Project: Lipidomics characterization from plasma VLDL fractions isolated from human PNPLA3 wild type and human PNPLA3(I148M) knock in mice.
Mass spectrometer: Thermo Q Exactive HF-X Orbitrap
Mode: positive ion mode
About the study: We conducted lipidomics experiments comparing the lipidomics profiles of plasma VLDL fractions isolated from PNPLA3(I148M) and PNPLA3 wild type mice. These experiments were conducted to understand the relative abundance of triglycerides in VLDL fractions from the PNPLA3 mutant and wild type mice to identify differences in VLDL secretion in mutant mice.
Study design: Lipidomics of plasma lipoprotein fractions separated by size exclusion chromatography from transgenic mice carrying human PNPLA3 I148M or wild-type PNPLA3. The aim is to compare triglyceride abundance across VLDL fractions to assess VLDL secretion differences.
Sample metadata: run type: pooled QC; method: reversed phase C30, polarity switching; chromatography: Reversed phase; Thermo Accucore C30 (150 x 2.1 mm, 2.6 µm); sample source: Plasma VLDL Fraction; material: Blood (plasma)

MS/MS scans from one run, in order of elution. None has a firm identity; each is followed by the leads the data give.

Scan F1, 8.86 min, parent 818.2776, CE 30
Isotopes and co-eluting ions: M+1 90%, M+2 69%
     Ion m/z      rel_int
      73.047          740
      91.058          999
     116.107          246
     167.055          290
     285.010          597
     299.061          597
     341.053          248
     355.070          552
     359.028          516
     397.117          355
By mass alone: 116.107 C6H14NO+. Formula: undetermined. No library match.

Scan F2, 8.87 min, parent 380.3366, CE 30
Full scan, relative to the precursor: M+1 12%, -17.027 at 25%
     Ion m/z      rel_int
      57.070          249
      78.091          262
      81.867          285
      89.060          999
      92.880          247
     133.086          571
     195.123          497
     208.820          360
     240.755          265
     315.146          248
Likely 3,6,9,12-Tetraoxatetracosan-1-ol, CCCCCCCCCCCCOCCOCCOCCOCCO or a close isomer (C20H42O5, [M+NH4]+). Likely class: Organooxygen compounds.
Candidates for C20H42O5 [M+NH4]+, with the chance of each: 3,6,9,12-Tetraoxatetracosan-1-ol, CCCCCCCCCCCCOCCOCCOCCOCCO 0.75; not listed 0.25

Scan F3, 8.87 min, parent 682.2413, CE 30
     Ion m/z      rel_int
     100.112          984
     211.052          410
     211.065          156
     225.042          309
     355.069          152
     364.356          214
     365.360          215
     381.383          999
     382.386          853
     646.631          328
By mass alone: 100.112 C6H14N+. Formula: undetermined. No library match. The spectrum may be mixed.

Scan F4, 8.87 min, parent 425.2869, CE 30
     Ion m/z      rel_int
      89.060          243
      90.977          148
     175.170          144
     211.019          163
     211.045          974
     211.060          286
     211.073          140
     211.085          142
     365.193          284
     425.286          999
Tentative composition C22H42NaO6+. Another ion of the same compound would help confirm this. The spectrum may be mixed.

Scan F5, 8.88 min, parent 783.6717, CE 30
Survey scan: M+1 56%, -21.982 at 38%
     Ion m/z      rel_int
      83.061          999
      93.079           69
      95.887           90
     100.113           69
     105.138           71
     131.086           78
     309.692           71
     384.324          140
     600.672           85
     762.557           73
By mass alone: 131.086 C10H11+, 83.061 C4H7N2+. Formula: undetermined. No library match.

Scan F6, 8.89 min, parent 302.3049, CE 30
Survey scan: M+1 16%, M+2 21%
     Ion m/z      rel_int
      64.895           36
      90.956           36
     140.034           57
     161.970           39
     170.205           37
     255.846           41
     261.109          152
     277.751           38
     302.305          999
Tentative composition C18H40NO2+.

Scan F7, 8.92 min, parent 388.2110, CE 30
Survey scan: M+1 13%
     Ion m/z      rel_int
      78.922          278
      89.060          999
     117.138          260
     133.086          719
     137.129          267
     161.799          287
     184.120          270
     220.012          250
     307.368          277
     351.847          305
By mass alone: 133.086 C6H13O3+, 117.138 C6H17N2+, 89.060 C4H9O2+. Possible markers: 133.086 (polyethylene glycol unit), 89.060 (polyethylene glycol unit). Formula: undetermined. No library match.

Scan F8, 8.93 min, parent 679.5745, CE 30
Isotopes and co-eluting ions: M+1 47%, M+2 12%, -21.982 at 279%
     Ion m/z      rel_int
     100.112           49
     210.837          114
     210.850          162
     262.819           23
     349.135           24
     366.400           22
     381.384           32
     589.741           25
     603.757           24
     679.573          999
Likely inorganic or metal-containing ion.

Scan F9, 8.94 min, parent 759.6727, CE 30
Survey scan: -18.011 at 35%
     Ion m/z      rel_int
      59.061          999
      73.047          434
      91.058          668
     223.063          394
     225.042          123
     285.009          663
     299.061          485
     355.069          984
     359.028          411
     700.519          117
Likely siloxane background ion.

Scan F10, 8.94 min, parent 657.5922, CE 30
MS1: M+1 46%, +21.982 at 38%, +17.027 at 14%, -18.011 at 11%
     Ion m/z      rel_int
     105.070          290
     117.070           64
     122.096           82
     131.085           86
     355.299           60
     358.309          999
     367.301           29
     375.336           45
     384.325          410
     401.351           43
Tentative composition C42H77N2O3+.

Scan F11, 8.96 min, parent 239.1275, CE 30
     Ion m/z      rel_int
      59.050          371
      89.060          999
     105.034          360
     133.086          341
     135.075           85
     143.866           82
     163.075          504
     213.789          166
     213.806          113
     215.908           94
Tentative composition C13H19O4+. This spectrum alone may not be enough to confirm it. The spectrum may be mixed.

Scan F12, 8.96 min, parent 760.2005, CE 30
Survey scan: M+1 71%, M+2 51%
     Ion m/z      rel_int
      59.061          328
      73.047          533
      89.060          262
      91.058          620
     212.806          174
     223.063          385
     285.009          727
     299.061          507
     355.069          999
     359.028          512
Likely siloxane background ion.

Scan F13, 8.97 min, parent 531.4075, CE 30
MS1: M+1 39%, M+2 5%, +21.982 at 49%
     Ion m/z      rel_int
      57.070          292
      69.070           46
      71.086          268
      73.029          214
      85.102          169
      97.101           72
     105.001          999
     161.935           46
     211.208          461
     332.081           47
Likely CCCCCCCCCCCCOC(=O)CCSCCC(=O)OCCCCCCC(O)CCCCC or a close isomer (C30H58O5S, [M+H]+). Likely class: Carboxylic acids and derivatives.
Candidates for C30H58O5S [M+H]+, with the chance of each: Didodecyl 3,3'-sulphinylbispropionate, CCCCCCCCCCCCOC(=O)CC[S+]([O-])CCC(=O)OCCCCCCCCCCCC 0.30; CCCCCCCCCCCCOC(=O)CCSCCC(=O)OCCCCCCC(O)CCCCC 0.05; CCCCCCCCCCCCOC(=O)CCSCC(O)C(=O)OCCCCCCCCCCCC 0.04; CC(C)CCCCCCCCCOC(=O)CC[S+]([O-])CCC(=O)OCCCCCCCCCC(C)C (in silico) 0.03; CCCCCCCCCCCCOC(=O)CCSCCC(=O)OCCCCCCCCCCCCO (in silico) 0.03; not listed 0.55

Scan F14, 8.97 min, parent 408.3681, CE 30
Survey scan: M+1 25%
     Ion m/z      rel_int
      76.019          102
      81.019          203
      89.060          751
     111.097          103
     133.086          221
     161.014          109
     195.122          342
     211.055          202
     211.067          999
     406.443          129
Composition C22H50NO5+; not identified further. This scan alone may not settle the call.

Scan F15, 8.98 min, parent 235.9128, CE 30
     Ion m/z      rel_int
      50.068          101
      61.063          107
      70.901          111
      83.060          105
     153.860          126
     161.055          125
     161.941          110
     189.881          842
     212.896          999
Likely inorganic or metal-containing ion.

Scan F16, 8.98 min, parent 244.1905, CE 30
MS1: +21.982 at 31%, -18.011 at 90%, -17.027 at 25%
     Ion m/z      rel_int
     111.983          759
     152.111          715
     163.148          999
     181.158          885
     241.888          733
Tentative composition C13H26NO3+.

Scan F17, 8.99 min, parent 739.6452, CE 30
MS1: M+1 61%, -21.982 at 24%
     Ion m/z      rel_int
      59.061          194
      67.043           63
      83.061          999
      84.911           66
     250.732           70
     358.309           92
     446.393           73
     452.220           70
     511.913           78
By mass alone: 83.061 C4H7N2+, 59.061 C2H7N2+. Formula: undetermined. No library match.

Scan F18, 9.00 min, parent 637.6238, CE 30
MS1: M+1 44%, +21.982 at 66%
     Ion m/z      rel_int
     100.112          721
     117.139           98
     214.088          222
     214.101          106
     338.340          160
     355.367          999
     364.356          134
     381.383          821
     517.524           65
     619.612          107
Likely formula C40H80N2O3 ([M+H]+, ion C40H81N2O3+).

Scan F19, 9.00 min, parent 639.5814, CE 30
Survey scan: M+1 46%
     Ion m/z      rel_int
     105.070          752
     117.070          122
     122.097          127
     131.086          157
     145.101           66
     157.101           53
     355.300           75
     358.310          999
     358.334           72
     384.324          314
By mass alone: 145.101 C11H13+, 131.086 C10H11+, 122.097 C8H12N+, 117.070 C9H9+, 105.070 C8H9+. Formula: undetermined. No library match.

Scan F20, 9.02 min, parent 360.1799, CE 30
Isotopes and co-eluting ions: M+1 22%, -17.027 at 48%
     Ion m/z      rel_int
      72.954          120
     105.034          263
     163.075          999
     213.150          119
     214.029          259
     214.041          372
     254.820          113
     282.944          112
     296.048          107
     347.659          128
Tentative composition C20H26NO5+.

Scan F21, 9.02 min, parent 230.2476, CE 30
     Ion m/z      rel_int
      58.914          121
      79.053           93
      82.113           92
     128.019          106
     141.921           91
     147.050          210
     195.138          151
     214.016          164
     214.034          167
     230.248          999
Tentative composition C14H32NO+. The spectrum may be mixed.

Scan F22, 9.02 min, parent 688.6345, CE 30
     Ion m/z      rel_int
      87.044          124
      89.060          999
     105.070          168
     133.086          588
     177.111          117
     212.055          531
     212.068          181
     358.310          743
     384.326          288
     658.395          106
By mass alone: 133.086 C6H13O3+, 105.070 C8H9+, 89.060 C4H9O2+, 87.044 C4H7O2+. Possible markers: 133.086 (polyethylene glycol unit), 89.060 (polyethylene glycol unit). Formula: undetermined. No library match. The spectrum may be mixed.

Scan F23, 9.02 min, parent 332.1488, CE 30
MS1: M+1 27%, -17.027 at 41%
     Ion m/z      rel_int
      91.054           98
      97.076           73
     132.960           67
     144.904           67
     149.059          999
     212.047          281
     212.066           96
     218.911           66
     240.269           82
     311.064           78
Composition C18H22NO5+; not identified further. This scan alone may not settle the call.

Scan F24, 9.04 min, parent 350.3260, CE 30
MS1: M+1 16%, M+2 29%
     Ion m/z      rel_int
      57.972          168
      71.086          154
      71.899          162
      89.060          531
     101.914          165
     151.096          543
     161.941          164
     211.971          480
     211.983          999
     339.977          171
Tentative composition C19H44NO4+. Much of the strong signal is not assigned to this ion.

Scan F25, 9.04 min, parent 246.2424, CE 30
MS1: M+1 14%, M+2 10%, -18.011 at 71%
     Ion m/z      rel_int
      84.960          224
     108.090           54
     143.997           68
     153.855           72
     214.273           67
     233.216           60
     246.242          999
Tentative composition C14H32NO2+.

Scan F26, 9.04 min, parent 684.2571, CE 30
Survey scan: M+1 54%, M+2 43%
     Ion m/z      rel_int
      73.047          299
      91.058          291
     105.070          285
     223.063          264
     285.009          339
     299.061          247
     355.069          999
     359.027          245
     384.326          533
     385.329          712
By mass alone: 105.070 C8H9+. Formula: undetermined. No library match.

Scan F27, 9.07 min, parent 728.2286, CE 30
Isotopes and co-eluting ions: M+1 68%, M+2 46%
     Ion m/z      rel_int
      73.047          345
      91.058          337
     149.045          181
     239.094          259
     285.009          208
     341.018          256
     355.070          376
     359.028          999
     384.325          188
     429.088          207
Likely siloxane background ion.

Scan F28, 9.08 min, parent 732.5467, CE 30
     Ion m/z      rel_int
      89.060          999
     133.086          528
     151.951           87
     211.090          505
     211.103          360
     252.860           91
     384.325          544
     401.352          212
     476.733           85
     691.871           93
Tentative composition C36H78NO13+. The spectrum may be mixed.
Candidates for C36H74O13 [M+NH4]+, with the chance of each: CCCCCCCCCCCCOCCOCCOCCOCCOCCOCCOCCOCCOCCOCCOCCOCCO 0.38; not listed 0.62

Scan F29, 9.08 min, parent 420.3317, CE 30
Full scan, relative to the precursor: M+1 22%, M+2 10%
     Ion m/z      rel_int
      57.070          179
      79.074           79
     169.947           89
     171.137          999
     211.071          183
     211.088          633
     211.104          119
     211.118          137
[M+NH4]+ of C22H42O6; a weak lead is Triethylene glycol bis(2-ethylhexanoate), CCCCC(CC)C(=O)OCCOCCOCCOC(=O)C(CC)CCCC or something close to it. This scan alone may not settle the call.
Candidates for C22H42O6 [M+NH4]+, with the chance of each: Triethylene glycol bis(2-ethylhexanoate), CCCCC(CC)C(=O)OCCOCCOCCOC(=O)C(CC)CCCC 0.18; 2-[2-[2-(2-ethylhexanoyloxy)ethoxy]ethoxy]ethyl octanoate, CCCCCCCC(=O)OCCOCCOCCOC(=O)C(CC)CCCC 0.04; not listed 0.78

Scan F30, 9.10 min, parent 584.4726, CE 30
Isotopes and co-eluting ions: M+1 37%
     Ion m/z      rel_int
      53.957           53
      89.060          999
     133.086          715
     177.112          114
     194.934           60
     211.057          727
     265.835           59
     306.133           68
[M+NH4]+ of C30H62O9; a weak lead is CCCCCCCCCCCCCCOCCOCCOCCOCCOCCOCCOCCOCCO or something close to it. Likely class: Organooxygen compounds.
Candidates for C30H62O9 [M+NH4]+, with the chance of each: CCCCCCCCCCCCCCOCCOCCOCCOCCOCCOCCOCCOCCO 0.44; not listed 0.56
